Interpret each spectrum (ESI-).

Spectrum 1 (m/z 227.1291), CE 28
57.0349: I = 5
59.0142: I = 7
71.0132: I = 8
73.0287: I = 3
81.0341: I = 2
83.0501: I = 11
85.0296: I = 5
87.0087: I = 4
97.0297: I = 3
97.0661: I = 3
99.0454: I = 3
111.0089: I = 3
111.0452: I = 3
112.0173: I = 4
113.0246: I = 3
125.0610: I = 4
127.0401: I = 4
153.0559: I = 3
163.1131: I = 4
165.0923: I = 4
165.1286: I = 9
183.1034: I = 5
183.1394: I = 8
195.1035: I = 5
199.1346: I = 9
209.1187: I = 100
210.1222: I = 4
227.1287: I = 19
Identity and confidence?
C12H19O4-; most likely C12H20O4 as [M-H]-. No structure assigned. (p = 0.88) The spectrum may be mixed. Elutes at 2 s.
Peak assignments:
  57.0349 C3H5O-
  59.0142 C2H3O2-
  71.0132 C3H3O2-
  83.0501 C5H7O-
  85.0296 C4H5O2-
  163.1131 C11H15O- loss of CH2O2 + H2O
  165.1286 C11H17O- loss of CH2O3
  183.1034 C10H15O3- loss of C2H4O
  183.1394 C11H19O2- loss of CO2
  195.1035 C11H15O3- loss of CH4O
  199.1346 C11H19O3- loss of CO
  209.1187 C12H17O3- loss of H2O
  227.1287 C12H19O4- precursor

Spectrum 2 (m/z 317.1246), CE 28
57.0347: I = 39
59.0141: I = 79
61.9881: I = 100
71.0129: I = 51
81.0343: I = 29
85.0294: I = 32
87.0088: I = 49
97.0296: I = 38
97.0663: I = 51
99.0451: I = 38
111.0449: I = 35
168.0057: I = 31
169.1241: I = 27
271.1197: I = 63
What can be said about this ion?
Ion formula probably C14H21O8-. (p = 0.84) The spectrum may be mixed. Elutes at 4 s.
Peak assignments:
  57.0347 C3H5O-
  59.0141 C2H3O2-
  81.0343 C5H5O-
  85.0294 C4H5O2-
  87.0088 C3H3O3-
  97.0296 C5H5O2-
  97.0663 C6H9O-
  99.0451 C5H7O2-
  111.0449 C6H7O2-
  168.0057 C7H4O5-•
  169.1241 C10H17O2-
  271.1197 C13H19O6- loss of CH2O2

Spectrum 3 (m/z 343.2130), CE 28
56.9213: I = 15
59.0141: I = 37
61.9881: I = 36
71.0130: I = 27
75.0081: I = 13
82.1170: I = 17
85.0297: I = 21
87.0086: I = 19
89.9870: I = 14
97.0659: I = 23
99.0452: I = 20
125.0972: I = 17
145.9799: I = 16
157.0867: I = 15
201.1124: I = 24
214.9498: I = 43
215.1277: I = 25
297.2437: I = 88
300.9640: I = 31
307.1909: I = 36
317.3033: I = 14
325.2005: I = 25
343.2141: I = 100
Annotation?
Ion formula probably C18H31O6-. The spectrum may be mixed. Elutes at 5 s.

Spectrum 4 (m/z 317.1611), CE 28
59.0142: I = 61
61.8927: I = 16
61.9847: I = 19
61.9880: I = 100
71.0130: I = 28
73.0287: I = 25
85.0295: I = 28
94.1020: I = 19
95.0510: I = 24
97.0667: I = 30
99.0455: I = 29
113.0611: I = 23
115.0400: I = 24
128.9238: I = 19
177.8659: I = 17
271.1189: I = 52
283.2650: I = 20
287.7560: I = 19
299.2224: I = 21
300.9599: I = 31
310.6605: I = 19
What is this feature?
Ion formula probably C15H25O7-. (p = 0.79) The spectrum may be mixed. Elutes at 6 s.
Peak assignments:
  59.0142 C2H3O2-
  71.0130 C3H3O2-
  73.0287 C3H5O2-
  85.0295 C4H5O2-
  95.0510 C6H7O-
  97.0667 C6H9O-
  99.0455 C5H7O2-
  113.0611 C6H9O2-
  115.0400 C5H7O3-
  271.1189 C13H19O6- loss of C2H6O

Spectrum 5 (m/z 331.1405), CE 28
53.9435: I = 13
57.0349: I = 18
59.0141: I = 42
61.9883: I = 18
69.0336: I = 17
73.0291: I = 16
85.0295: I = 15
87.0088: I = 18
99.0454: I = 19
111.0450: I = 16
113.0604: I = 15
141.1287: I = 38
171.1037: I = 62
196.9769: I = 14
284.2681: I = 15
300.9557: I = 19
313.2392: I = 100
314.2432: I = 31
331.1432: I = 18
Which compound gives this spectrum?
Fragments with one fitting formula: 141.1287 C9H17O-, 111.0450 C6H7O2-, 99.0454 C5H7O2-, 87.0088 C3H3O3-, 85.0295 C4H5O2-, 73.0291 C3H5O2-, 59.0141 C2H3O2-, 57.0349 C3H5O-. The spectrum may be mixed. Elutes at 6 s.

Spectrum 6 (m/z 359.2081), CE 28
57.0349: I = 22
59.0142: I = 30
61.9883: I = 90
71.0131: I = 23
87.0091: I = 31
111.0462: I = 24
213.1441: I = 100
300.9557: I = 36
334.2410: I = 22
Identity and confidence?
Ion formula probably C18H31O7-. This spectrum alone may not be enough to confirm it. Some main peaks are unassigned, so the spectrum may be mixed. The spectrum may be mixed. Elutes at 6 s.

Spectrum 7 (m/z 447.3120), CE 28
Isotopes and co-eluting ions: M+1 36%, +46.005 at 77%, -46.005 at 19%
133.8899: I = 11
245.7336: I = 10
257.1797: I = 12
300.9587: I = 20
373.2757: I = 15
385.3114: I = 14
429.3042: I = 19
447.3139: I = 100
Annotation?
Ion formula probably C27H43O5-. Elutes at 6 s.

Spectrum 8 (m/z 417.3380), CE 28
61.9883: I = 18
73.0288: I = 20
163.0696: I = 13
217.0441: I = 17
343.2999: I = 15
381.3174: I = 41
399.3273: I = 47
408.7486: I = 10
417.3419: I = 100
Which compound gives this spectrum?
Mass differences fit H2O to 399.3273, 2 H2O to 381.3174. The spectrum may be mixed. Elutes at 7 s.

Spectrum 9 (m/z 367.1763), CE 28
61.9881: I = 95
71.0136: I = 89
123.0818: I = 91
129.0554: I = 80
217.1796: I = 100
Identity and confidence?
Ion formula probably C19H27O7-. This ion alone may not settle the call. (p = 0.65) The spectrum may be mixed. Elutes at 7 s.
Peak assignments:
  71.0136 C3H3O2-
  123.0818 C8H11O-
  129.0554 C6H9O3-

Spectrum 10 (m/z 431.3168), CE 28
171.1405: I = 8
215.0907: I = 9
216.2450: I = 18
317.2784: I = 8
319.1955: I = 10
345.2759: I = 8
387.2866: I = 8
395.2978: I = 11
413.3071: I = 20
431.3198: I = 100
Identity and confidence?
Ion formula probably C27H43O4-. The spectrum may be mixed. Elutes at 8 s.

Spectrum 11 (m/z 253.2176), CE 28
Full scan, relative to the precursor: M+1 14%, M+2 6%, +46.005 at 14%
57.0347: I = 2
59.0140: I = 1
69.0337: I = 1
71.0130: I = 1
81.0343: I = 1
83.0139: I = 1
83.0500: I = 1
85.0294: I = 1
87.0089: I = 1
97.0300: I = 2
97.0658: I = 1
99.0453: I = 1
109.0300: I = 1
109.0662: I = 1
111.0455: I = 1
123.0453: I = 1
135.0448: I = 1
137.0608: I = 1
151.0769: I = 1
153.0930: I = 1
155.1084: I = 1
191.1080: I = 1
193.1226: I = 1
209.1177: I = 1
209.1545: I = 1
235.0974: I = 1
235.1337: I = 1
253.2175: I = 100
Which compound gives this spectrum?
C16H29O2-; most likely C16H30O2 as [M-H]-. No structure assigned. (p = 0.90). Elutes at 8 s.
Peak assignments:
  57.0347 C3H5O-
  59.0140 C2H3O2-
  69.0337 C4H5O-
  71.0130 C3H3O2-
  81.0343 C5H5O-
  83.0139 C4H3O2-
  83.0500 C5H7O-
  85.0294 C4H5O2-
  97.0300 C5H5O2-
  97.0658 C6H9O-
  99.0453 C5H7O2-
  109.0662 C7H9O-
  111.0455 C6H7O2-
  153.0930 C9H13O2-
  155.1084 C9H15O2- loss of C7H14
  209.1545 C13H21O2- loss of C3H8
  253.2175 C16H29O2- precursor

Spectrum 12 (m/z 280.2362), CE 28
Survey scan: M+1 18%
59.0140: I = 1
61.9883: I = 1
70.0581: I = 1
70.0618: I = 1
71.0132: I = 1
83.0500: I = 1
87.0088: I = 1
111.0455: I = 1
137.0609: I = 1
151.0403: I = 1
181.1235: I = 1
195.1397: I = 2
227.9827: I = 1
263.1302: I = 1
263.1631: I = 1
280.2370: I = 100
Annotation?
Fragments with one fitting formula: 59.0140 C2H3O2-. Elutes at 8 s.

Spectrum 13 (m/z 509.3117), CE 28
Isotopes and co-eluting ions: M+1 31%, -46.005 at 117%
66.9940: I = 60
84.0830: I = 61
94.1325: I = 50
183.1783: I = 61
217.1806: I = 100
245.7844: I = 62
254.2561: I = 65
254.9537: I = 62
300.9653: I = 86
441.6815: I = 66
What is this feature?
Composition C28H45O8-; not identified further. A better scan would help confirm this. Some main peaks are unassigned, so the spectrum may be mixed. Elutes at 11 s.

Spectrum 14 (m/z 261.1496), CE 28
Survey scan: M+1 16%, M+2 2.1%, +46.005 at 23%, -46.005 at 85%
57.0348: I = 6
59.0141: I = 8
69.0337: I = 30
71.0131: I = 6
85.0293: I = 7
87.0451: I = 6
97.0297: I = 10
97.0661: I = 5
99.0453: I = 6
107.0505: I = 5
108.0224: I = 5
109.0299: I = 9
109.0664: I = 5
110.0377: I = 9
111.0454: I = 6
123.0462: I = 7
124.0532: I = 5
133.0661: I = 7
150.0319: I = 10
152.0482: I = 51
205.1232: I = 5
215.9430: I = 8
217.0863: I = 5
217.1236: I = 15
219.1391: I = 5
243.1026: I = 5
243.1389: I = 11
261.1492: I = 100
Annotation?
Ion formula probably C16H21O3-. This ion alone may not settle the call. (p = 0.89). Elutes at 12 s.
Peak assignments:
  57.0348 C3H5O-
  59.0141 C2H3O2-
  69.0337 C4H5O-
  71.0131 C3H3O2-
  85.0293 C4H5O2-
  87.0451 C4H7O2-
  97.0297 C5H5O2-
  97.0661 C6H9O-
  99.0453 C5H7O2-
  107.0505 C7H7O-
  108.0224 C6H4O2-•
  109.0299 C6H5O2-
  109.0664 C7H9O-
  110.0377 C6H6O2-•
  111.0454 C6H7O2-
  123.0462 C7H7O2-
  133.0661 C9H9O-
  150.0319 C8H6O3-•
  152.0482 C8H8O3-•
  205.1232 C13H17O2- loss of C3H4O
  217.1236 C14H17O2- loss of C2H4O
  219.1391 C14H19O2- loss of C2H2O
  243.1389 C16H19O2- loss of H2O
  261.1492 C16H21O3- precursor

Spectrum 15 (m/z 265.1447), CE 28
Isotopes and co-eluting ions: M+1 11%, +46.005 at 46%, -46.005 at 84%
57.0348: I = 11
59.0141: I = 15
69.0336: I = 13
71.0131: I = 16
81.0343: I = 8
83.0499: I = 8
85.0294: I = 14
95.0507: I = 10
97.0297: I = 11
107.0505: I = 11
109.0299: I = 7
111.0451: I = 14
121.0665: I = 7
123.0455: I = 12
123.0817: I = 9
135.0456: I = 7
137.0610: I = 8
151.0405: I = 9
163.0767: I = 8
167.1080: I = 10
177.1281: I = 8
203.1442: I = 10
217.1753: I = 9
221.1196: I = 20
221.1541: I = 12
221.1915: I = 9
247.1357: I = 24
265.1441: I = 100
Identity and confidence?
Composition C15H21O4-; not identified further. (p = 0.93). Elutes at 12 s.
Peak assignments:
  57.0348 C3H5O-
  59.0141 C2H3O2-
  71.0131 C3H3O2-
  81.0343 C5H5O-
  83.0499 C5H7O-
  85.0294 C4H5O2-
  95.0507 C6H7O-
  97.0297 C5H5O2-
  107.0505 C7H7O-
  109.0299 C6H5O2-
  111.0451 C6H7O2-
  121.0665 C8H9O-
  123.0455 C7H7O2-
  123.0817 C8H11O-
  135.0456 C8H7O2-
  137.0610 C8H9O2-
  151.0405 C8H7O3-
  163.0767 C10H11O2-
  167.1080 C10H15O2- loss of C5H6O2
  177.1281 C12H17O- loss of C3H4O3
  203.1442 C14H19O- loss of CH2O3
  221.1196 C13H17O3- loss of C2H4O
  221.1541 C14H21O2- loss of CO2
  265.1441 C15H21O4- precursor

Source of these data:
Sample origin: Mus musculus
Mass spectrometer: Thermo Q Exactive HF hybrid Orbitrap
Medium: standard chow diet
Material: liver
Project: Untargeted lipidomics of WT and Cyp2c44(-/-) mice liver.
